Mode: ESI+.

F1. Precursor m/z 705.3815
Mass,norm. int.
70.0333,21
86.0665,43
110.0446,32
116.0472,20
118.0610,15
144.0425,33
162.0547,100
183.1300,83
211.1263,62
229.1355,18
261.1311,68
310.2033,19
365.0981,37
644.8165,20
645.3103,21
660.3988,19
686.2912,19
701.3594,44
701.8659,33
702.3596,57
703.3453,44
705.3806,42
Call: Not annotated. tR 211 s.

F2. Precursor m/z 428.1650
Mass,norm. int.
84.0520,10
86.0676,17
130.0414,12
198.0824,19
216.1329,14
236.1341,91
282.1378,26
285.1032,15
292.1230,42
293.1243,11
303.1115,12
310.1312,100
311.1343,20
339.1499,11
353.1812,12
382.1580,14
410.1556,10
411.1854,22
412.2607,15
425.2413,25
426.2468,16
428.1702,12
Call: Mass differences fit CH2O2 to 382.1580. Tentative formulas, best first: C22H26N3O4S+ (score 0.71, explains 65%). Top candidate: [M+H]+ of C22H25N3O4S. Under C22H26N3O4S+: fragments: 382.1580 C21H24N3O2S+, 303.1115 C19H15N2O2+, 285.1032 C19H13N2O+. tR 212 s.

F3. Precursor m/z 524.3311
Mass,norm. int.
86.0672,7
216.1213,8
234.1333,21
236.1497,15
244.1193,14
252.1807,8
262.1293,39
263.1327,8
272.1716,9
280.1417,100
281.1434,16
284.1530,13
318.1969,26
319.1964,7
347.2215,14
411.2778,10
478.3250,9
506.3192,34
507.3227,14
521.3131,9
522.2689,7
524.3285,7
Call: Mass differences fit H2O to 506.3192. tR 213 s.

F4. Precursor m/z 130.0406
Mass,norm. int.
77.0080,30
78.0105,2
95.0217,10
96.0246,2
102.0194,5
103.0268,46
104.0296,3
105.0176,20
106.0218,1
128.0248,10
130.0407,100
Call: Unassigned. tR 223 s.

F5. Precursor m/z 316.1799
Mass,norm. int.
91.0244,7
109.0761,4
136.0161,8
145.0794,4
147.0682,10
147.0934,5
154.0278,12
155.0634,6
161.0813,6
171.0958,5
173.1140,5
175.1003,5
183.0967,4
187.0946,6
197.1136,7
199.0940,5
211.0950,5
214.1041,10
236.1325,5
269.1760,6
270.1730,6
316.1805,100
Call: Mass differences fit CH2O2 to 270.1730. By mass alone: 109.0761 C6H9N2+. tR 227 s.

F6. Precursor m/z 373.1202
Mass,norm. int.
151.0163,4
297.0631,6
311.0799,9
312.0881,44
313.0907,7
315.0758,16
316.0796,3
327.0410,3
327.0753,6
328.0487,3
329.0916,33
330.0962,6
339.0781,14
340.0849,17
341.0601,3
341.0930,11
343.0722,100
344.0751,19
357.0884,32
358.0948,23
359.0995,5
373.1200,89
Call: Ion formula probably C22H17N2O4+. (p = 0.58). tR 242 s.
Peak assignments: 311.0799 C20H11N2O2+; 312.0881 C20H12N2O2+•; 315.0758 C19H11N2O3+; 327.0753 C20H11N2O3+; 329.0916 C20H13N2O3+; 339.0781 C21H11N2O3+; 340.0849 C21H12N2O3+•; 341.0930 C21H13N2O3+; 343.0722 C20H11N2O4+; 357.0884 C21H13N2O4+; 358.0948 C21H14N2O4+•; 373.1200 C22H17N2O4+ (precursor)

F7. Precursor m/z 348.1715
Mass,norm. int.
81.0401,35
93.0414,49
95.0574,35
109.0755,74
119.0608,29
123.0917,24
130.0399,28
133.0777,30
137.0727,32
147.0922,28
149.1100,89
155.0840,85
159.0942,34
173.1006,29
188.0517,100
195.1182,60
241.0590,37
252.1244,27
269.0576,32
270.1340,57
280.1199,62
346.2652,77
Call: By mass alone: 130.0399 C7H4N3+, 123.0917 C7H11N2+, 119.0608 C7H7N2+, 109.0755 C6H9N2+. tR 243 s.

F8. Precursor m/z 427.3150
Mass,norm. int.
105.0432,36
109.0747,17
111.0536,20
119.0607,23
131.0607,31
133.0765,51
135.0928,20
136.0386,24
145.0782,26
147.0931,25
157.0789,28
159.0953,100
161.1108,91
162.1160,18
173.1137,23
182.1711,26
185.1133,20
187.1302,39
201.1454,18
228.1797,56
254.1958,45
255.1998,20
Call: By mass alone: 133.0765 C8H9N2+, 131.0607 C8H7N2+, 119.0607 C7H7N2+. tR 245 s.

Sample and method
Species named by the depositors: Several mushrooms species
Mass spectrometer: impact HD
Extract: methanol
Setting: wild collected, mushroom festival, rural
Material: mushroom fruiting body tissue
Dataset: Mount Pisgah Mushrooms 2019 Samples
